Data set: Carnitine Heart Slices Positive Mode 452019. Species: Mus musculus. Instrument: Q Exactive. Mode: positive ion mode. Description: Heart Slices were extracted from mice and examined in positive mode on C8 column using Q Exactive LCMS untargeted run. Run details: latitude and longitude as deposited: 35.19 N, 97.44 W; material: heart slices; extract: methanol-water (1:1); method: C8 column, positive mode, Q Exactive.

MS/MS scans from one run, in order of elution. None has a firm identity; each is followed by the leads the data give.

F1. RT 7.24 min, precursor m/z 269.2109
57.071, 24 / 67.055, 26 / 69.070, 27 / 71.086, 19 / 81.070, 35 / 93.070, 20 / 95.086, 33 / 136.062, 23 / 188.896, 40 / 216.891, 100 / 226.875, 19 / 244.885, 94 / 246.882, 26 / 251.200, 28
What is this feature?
Fragment formulas: 95.086 C7H11+, 81.070 C6H9+, 69.070 C5H9+, 67.055 C5H7+. Ion formula C16H29O3+; adduct and structure open. Much of the strong signal is not assigned to this ion.

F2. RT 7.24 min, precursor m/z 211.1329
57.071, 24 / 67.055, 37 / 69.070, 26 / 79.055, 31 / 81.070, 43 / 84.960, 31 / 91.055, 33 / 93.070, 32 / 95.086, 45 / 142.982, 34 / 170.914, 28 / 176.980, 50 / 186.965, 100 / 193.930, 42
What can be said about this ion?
Assigned ions: 95.086 C7H11+, 81.070 C6H9+. Tentative composition C12H19O3+.

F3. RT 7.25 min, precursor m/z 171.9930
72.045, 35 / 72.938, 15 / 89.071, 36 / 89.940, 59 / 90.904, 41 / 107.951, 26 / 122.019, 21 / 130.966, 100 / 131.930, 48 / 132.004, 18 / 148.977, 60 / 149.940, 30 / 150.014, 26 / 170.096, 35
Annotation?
Reads as inorganic or metal-containing ion. This scan alone may not settle the call.

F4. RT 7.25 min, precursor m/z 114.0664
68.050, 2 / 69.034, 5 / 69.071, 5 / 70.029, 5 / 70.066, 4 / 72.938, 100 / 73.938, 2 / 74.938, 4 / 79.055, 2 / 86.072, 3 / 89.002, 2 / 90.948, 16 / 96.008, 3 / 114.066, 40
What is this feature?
Tentative composition C4H8N3O+. Much of the strong signal is not assigned to this ion.

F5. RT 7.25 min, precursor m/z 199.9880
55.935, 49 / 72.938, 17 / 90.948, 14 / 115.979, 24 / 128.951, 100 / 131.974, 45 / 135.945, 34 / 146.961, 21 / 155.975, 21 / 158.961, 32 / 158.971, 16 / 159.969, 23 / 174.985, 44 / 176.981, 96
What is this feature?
Reads as inorganic or metal-containing ion.

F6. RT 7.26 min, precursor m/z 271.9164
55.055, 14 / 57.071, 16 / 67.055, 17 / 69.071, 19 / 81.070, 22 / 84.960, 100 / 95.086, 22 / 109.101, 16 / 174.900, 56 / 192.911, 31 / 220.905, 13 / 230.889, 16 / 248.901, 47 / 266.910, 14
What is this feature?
Reads as inorganic or metal-containing ion.

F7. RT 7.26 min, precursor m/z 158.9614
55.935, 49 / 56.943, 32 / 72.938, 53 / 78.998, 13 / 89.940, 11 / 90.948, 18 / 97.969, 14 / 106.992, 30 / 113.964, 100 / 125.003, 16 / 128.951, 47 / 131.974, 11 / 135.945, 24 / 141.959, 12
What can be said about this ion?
Reads as inorganic or metal-containing ion.

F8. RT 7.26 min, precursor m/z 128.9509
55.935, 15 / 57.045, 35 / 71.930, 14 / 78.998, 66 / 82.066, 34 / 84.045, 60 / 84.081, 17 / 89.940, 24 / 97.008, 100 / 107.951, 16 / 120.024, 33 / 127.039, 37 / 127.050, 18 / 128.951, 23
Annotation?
No confident match or formula.

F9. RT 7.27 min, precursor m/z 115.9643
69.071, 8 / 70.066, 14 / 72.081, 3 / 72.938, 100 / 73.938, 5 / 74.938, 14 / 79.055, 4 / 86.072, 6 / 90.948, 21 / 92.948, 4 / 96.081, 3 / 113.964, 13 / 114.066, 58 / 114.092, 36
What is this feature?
Unknown.

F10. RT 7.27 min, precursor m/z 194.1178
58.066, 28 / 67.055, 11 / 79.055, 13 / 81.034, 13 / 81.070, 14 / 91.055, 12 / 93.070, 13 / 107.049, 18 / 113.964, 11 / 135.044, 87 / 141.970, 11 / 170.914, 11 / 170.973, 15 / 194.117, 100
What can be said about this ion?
Peaks explained: 135.044 C8H7O2+, 107.049 C7H7O+, 81.070 C6H9+, 58.066 C3H8N+. C11H16NO2+; most likely C11H15NO2 as [M+H]+. No structure assigned.

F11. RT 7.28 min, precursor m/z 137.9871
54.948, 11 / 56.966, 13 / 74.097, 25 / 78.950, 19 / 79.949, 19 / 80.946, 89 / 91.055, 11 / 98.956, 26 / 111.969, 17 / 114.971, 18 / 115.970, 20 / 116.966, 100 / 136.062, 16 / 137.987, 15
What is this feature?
Reads as inorganic or metal-containing ion. This scan alone may not settle the call.

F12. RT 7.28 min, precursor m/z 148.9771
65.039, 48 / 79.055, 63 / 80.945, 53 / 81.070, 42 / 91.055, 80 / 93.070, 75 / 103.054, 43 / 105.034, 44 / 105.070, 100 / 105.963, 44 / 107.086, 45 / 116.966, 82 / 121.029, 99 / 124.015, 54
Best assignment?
Not annotated.

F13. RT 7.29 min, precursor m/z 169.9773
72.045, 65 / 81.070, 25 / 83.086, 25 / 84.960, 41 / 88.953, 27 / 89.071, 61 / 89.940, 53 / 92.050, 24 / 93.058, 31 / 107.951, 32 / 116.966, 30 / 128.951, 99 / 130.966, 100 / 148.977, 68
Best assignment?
Reads as inorganic or metal-containing ion.

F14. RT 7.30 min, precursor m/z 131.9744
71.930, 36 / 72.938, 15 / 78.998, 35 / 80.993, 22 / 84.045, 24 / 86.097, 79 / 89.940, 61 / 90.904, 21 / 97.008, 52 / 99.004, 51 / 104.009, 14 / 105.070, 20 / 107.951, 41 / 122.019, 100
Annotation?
Reads as inorganic or metal-containing ion. This scan alone may not settle the call.

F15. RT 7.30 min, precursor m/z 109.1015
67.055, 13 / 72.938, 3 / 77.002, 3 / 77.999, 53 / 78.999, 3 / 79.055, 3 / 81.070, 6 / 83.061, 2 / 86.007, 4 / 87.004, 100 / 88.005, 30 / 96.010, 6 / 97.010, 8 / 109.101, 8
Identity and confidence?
Tentative composition C8H13+. May be an in-source fragment. Much of the strong signal is not assigned to this ion.

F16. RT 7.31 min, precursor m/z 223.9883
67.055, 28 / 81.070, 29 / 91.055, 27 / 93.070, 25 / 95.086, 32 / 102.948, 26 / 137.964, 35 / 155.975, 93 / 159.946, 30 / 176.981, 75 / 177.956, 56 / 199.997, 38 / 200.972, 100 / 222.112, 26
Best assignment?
Reads as inorganic or metal-containing ion.

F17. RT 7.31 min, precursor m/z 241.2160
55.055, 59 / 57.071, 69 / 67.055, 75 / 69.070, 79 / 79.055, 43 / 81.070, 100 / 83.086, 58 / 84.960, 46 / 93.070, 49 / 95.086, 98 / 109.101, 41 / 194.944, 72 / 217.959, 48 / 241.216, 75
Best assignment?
Peaks explained: 95.086 C7H11+, 81.070 C6H9+, 69.070 C5H9+, 67.055 C5H7+. Tentatively the lipid FA 15:1 (C15H28O2, [M+H]+).

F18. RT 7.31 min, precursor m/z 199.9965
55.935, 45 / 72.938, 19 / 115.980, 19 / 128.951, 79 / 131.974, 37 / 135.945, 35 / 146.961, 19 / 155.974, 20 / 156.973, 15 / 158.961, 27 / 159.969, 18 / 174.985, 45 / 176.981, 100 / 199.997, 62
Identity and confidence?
Reads as inorganic or metal-containing ion.

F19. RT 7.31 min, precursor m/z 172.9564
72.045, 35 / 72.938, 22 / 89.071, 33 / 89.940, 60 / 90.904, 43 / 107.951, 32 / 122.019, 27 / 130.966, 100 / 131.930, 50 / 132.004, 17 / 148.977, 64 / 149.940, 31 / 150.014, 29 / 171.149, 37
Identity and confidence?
Reads as inorganic or metal-containing ion.

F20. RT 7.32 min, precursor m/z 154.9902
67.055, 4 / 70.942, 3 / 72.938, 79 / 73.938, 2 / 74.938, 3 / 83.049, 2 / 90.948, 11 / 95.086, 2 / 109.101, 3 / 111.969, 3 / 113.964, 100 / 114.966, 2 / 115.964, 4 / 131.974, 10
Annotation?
Reads as inorganic or metal-containing ion.

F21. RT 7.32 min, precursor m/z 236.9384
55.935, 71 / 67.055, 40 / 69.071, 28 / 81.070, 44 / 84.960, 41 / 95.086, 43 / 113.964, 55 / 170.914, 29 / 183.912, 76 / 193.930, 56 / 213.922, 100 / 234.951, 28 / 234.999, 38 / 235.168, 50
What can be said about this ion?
Reads as inorganic or metal-containing ion. This scan alone may not settle the call.

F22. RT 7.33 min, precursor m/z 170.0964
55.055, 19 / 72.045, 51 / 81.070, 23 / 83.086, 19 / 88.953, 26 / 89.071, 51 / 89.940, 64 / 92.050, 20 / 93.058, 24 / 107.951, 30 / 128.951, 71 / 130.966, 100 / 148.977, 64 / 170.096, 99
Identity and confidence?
Fragment formulas: 92.050 C6H6N+, 81.070 C6H9+. Tentative composition C12H12N+. Much of the strong signal is not assigned to this ion.

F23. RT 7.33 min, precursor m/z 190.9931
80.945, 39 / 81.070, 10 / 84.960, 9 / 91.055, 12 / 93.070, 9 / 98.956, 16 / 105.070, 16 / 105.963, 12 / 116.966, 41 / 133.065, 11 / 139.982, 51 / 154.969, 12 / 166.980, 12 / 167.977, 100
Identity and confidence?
Reads as inorganic or metal-containing ion.

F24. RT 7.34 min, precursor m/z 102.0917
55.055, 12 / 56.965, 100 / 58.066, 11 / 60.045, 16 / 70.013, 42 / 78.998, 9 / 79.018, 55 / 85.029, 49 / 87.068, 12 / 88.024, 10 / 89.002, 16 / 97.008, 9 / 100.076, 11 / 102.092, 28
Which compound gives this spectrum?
Tentative composition C5H12NO+. Much of the strong signal is not assigned to this ion.

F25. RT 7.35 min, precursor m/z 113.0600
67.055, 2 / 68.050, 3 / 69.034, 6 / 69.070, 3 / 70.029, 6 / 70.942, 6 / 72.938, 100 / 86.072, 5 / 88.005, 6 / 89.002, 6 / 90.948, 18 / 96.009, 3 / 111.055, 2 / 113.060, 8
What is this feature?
Tentative composition C6H9O2+. May be an in-source fragment. Much of the strong signal is not assigned to this ion.

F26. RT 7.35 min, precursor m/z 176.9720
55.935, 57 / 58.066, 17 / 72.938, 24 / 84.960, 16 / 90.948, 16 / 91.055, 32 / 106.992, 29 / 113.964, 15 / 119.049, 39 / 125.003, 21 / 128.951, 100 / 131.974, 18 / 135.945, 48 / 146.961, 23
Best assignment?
Reads as inorganic or metal-containing ion.

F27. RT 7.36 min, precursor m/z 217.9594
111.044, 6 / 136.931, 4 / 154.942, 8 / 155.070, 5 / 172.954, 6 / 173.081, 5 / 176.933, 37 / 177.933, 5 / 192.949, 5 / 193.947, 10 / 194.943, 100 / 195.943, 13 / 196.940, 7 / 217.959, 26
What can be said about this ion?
Reads as inorganic or metal-containing ion.

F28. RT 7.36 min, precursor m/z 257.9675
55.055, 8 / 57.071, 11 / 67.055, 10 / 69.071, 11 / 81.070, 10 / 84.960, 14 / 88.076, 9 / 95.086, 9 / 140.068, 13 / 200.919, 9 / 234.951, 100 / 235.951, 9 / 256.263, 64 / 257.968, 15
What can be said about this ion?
Low-mass fragments fit 57.071 C4H9+, 55.055 C4H7+.

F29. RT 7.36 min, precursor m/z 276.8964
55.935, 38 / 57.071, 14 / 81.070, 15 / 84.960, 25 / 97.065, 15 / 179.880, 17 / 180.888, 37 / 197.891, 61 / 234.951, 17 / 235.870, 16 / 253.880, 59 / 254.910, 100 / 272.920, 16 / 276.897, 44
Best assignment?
Reads as inorganic or metal-containing ion.
